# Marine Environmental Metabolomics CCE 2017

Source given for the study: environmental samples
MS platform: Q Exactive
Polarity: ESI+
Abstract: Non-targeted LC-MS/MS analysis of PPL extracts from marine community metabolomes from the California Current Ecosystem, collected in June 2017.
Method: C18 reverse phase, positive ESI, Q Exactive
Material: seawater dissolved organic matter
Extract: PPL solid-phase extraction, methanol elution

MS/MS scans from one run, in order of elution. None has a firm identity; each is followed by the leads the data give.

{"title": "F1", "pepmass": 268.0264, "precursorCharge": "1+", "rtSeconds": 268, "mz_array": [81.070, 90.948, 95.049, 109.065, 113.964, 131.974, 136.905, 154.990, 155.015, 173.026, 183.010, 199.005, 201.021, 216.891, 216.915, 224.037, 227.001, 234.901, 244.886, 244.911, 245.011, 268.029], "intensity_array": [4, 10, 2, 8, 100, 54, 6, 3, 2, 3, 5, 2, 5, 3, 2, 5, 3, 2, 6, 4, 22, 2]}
Tentative formulas, best first: C11H10NO5S+, score 0.10. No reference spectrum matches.

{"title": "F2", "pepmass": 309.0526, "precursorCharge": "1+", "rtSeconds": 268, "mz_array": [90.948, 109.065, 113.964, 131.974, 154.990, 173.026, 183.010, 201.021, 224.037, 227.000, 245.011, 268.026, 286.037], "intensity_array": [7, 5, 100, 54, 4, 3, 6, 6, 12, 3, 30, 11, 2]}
Probably not a sample metabolite as such: iron adduct ion, FeC12H17N2O4+. Estimated probability 0.53.

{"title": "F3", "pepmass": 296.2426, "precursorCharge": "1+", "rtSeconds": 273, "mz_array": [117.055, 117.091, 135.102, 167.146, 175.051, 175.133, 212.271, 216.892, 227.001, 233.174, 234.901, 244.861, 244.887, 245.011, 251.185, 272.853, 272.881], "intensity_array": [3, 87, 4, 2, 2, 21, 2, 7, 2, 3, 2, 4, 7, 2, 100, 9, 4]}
Precursor loses C2H7N to 251.185. Formula: undetermined. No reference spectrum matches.

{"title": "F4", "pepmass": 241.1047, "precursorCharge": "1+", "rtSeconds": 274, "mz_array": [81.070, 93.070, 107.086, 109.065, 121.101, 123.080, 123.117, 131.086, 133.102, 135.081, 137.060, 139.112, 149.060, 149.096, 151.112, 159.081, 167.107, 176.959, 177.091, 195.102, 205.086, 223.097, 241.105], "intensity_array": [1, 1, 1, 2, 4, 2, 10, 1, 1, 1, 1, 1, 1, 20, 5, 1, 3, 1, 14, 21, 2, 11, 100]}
Formula: undetermined. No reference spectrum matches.

{"title": "F5", "pepmass": 518.2808, "precursorCharge": "1+", "rtSeconds": 290, "mz_array": [87.044, 89.060, 103.039, 103.075, 117.055, 133.086, 147.065, 147.101, 161.081, 191.091, 235.117, 249.133, 518.282], "intensity_array": [6, 7, 54, 6, 100, 5, 5, 2, 13, 2, 3, 3, 3], "assignment": ["C4H7O2+", "C4H9O2+", "C4H7O3+", "C5H11O2+", "C5H9O3+", "C6H13O3+", "C6H11O4+", "", "C7H13O4+", "", "", "", "C21H44NO13+ (precursor)"]}
[M+NH4]+ of C21H40O13; best candidate, uncertain: COC(=O)COCCOCCOCCOCCOCCOCCOCCOCCOCC(=O)O. Class: Carboxylic acids and derivatives. Estimated probability 0.67.
Possible structures for C21H40O13 [M+NH4]+ (probability): COC(=O)COCCOCCOCCOCCOCCOCCOCCOCCOCC(=O)O (0.67); none of these (0.33)

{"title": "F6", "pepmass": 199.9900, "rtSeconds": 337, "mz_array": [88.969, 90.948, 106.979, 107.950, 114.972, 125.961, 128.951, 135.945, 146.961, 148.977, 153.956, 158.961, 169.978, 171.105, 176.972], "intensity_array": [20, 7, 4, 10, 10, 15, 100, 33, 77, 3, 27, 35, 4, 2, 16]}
Likely inorganic or metal-containing ion. Estimated probability 0.80.

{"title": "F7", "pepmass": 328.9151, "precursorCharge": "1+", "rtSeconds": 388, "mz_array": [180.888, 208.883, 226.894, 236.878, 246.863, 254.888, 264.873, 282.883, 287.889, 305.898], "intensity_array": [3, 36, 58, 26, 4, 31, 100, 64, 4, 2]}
Likely inorganic or metal-containing ion. Estimated probability 0.80.

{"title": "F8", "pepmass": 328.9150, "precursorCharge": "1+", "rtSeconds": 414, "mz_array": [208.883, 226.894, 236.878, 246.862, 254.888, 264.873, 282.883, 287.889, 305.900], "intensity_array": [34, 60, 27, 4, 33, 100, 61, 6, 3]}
Likely inorganic or metal-containing ion. Estimated probability 0.80.

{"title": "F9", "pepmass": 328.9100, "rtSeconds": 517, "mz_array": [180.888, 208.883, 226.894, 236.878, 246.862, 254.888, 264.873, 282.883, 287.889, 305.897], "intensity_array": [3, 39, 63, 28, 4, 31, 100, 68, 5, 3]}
Likely inorganic or metal-containing ion. Estimated probability 0.80.

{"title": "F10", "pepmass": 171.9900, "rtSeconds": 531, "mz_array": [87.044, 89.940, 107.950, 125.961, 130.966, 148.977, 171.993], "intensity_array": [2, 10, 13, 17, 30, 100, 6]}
Likely inorganic or metal-containing ion. Estimated probability 0.80.

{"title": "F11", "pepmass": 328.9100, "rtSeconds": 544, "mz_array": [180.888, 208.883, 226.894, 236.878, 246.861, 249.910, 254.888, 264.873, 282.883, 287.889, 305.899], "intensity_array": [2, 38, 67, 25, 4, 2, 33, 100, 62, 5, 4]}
Likely inorganic or metal-containing ion. Estimated probability 0.80.

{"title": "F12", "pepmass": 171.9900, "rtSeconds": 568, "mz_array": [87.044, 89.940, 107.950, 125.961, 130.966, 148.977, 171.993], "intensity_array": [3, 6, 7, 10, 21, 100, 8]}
Likely inorganic or metal-containing ion. Estimated probability 0.80.

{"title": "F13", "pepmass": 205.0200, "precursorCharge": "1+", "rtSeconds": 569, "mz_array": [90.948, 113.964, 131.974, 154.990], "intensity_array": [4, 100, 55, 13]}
Likely inorganic or metal-containing ion. Estimated probability 0.80.

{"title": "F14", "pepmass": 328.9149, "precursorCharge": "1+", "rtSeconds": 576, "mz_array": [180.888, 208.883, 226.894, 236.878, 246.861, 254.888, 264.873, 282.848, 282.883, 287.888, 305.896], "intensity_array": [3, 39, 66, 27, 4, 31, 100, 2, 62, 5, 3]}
Likely inorganic or metal-containing ion. Estimated probability 0.80.

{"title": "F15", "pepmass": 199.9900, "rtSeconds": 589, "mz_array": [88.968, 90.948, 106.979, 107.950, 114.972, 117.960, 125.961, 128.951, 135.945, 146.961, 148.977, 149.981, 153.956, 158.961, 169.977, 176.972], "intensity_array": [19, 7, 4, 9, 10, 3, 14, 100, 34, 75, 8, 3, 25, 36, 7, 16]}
Likely inorganic or metal-containing ion. Estimated probability 0.80.
